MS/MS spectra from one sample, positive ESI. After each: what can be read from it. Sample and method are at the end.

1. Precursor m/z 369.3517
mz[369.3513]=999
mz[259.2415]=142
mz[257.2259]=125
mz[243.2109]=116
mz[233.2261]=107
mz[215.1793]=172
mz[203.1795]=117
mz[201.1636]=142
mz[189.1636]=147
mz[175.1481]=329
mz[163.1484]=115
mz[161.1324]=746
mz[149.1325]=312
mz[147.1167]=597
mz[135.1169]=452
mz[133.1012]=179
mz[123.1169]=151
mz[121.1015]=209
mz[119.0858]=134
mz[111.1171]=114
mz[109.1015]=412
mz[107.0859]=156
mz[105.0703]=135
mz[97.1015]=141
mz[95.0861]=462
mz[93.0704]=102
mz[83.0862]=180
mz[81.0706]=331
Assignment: Tentatively 5-beta-cholestan-3-beta,6-beta-diol, CC(C)CCCC(C)C1CCC2C3CC(O)C4CC(O)CCC4(C)C3CCC12C or a related isomer (C27H48O2, [M+H-2H2O]+). Likely class: Steroids and steroid derivatives. Elutes at 33.5 min.
Peak assignments: 81.0706 = C6H9+; 83.0862 = C6H11+; 93.0704 = C7H9+; 95.0861 = C7H11+; 97.1015 = C7H13+; 105.0703 = C8H9+; 107.0859 = C8H11+; 109.1015 = C8H13+; 111.1171 = C8H15+; 119.0858 = C9H11+; 121.1015 = C9H13+; 123.1169 = C9H15+; 133.1012 = C10H13+; 135.1169 = C10H15+; 147.1167 = C11H15+; 149.1325 = C11H17+; 161.1324 = C12H17+; 163.1484 = C12H19+; 175.1481 = C13H19+; 189.1636 = C14H21+; 201.1636 = C15H21+; 203.1795 = C15H23+; 215.1793 = C16H23+; 243.2109 = C18H27+; 369.3513 = C27H45+ precursor
Ranked candidates: Cholesterol, CC(C)CCCC(C)C1CCC2C3CC=C4CC(O)CCC4(C)C3CCC12C as [M+H-H2O]+, p=0.30; 5-beta-cholestan-3-beta,6-beta-diol, CC(C)CCCC(C)C1CCC2C3CC(O)C4CC(O)CCC4(C)C3CCC12C as [M+H-2H2O]+, p=0.05; none of these, p=0.65

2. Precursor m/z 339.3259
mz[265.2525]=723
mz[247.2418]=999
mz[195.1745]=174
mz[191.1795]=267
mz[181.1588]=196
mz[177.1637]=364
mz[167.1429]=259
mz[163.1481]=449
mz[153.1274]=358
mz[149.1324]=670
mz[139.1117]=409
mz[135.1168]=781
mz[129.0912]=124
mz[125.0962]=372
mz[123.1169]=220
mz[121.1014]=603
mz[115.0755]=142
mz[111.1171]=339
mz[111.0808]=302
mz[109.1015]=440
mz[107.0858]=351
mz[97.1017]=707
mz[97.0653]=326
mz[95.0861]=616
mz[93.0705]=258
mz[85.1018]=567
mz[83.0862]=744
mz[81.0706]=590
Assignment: Composition C22H43O2+; not identified further. Likely class: Fatty Acyls. Elutes at 33.6 min.
Peak assignments: 81.0706 = C6H9+; 83.0862 = C6H11+; 85.1018 = C6H13+; 93.0705 = C7H9+; 95.0861 = C7H11+; 97.0653 = C6H9O+; 97.1017 = C7H13+; 107.0858 = C8H11+; 109.1015 = C8H13+; 111.0808 = C7H11O+; 111.1171 = C8H15+; 115.0755 = C6H11O2+; 121.1014 = C9H13+; 123.1169 = C9H15+; 125.0962 = C8H13O+; 129.0912 = C7H13O2+; 135.1168 = C10H15+; 139.1117 = C9H15O+; 149.1324 = C11H17+; 153.1274 = C10H17O+; 163.1481 = C12H19+; 167.1429 = C11H19O+; 177.1637 = C13H21+; 181.1588 = C12H21O+; 195.1745 = C13H23O+

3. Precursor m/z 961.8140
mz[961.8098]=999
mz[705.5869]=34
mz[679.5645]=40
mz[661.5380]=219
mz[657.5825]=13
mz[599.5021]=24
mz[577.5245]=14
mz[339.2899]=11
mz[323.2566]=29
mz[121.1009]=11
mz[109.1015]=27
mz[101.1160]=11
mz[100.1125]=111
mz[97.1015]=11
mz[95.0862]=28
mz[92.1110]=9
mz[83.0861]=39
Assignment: Fragments with one fitting formula: 109.1015 C8H13+, 100.1125 C6H14N+, 95.0862 C7H11+, 83.0861 C6H11+. Elutes at 33.6 min.

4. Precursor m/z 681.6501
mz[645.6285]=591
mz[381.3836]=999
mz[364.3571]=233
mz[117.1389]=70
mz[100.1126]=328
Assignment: Composition C42H85N2O4+; not identified further. Elutes at 33.6 min.

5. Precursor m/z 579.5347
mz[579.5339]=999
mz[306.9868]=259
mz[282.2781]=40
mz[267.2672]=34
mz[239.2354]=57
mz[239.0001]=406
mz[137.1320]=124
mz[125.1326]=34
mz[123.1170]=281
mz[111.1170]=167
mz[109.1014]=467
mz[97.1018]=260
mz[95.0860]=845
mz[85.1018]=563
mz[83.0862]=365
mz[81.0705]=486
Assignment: Ion formula probably C37H71O4+. Elutes at 33.6 min.
Peak assignments: 81.0705 = C6H9+; 83.0862 = C6H11+; 85.1018 = C6H13+; 95.0860 = C7H11+; 97.1018 = C7H13+; 109.1014 = C8H13+; 111.1170 = C8H15+; 123.1170 = C9H15+; 125.1326 = C9H17+; 137.1320 = C10H17+; 579.5339 = C37H71O4+ precursor

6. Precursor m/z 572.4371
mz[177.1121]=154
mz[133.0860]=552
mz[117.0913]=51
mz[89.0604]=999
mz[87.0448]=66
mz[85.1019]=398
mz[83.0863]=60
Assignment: Tentatively CCCCCCCCCCOCCOCCOCCOCCOCCOCCOCCOCCOCCO or a related isomer (C28H58O10, [M+NH4]+). Likely class: Organooxygen compounds. Elutes at 33.7 min.
Peak assignments: 83.0863 = C6H11+; 85.1019 = C6H13+; 87.0448 = C4H7O2+; 89.0604 = C4H9O2+; 117.0913 = C6H13O2+; 133.0860 = C6H13O3+; 177.1121 = C8H17O4+
Ranked candidates for C28H58O10 [M+NH4]+: CCCCCCCCCCOCCOCCOCCOCCOCCOCCOCCOCCOCCO, p=0.32; CC(C)CCCCCCCOCCOCCOCCOCCOCCOCCOCCOCCOCCO, p=0.04; none of these, p=0.64

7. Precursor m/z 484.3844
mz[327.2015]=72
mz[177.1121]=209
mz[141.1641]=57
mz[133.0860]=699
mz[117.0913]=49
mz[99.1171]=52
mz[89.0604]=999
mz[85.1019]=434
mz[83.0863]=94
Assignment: Tentatively CCCCCCCCCCOCCOCCOCCOCCOCCOCCOCCO or a related isomer (C24H50O8, [M+NH4]+). Likely class: Organooxygen compounds. Elutes at 33.5 min.
Peak assignments: 83.0863 = C6H11+; 85.1019 = C6H13+; 89.0604 = C4H9O2+; 99.1171 = C7H15+; 117.0913 = C6H13O2+; 133.0860 = C6H13O3+; 141.1641 = C10H21+; 177.1121 = C8H17O4+; 327.2015 = C14H31O8+
Ranked candidates for C24H50O8 [M+NH4]+: CCCCCCCCCCOCCOCCOCCOCCOCCOCCOCCO, p=0.54; none of these, p=0.46

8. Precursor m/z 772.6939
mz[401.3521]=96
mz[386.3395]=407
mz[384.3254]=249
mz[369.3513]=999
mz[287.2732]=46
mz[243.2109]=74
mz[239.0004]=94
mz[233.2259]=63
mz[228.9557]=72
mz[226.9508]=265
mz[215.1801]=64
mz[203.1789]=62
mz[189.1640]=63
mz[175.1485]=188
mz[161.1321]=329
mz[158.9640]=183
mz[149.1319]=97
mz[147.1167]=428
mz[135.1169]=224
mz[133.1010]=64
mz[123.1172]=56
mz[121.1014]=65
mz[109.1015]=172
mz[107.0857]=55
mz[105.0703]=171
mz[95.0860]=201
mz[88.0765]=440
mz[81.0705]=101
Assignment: Composition C53H90NO2+; not identified further. Likely class: Steroids and steroid derivatives. Elutes at 33.6 min.
Peak assignments: 81.0705 = C6H9+; 95.0860 = C7H11+; 105.0703 = C8H9+; 107.0857 = C8H11+; 109.1015 = C8H13+; 121.1014 = C9H13+; 123.1172 = C9H15+; 133.1010 = C10H13+; 135.1169 = C10H15+; 147.1167 = C11H15+; 161.1321 = C12H17+; 175.1485 = C13H19+; 189.1640 = C14H21+; 215.1801 = C16H23+; 243.2109 = C18H27+

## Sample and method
Organism or sample type: Homo sapiens
Instrument: Exactive (Thermo Scientific)
Preparation in this study: Lipids extracted from cells, resuspended in chloroform/methanol 2:1; Ultimate 3000 UHPLC, Accucore C18 reverse phase column, Q Exactive Orbitrap, positive ESI, m/z 250-1800.
Extract: chloroform/methanol
Material: hepatoma cells
Treatment: untreated control
Strain: HepG2
Dataset: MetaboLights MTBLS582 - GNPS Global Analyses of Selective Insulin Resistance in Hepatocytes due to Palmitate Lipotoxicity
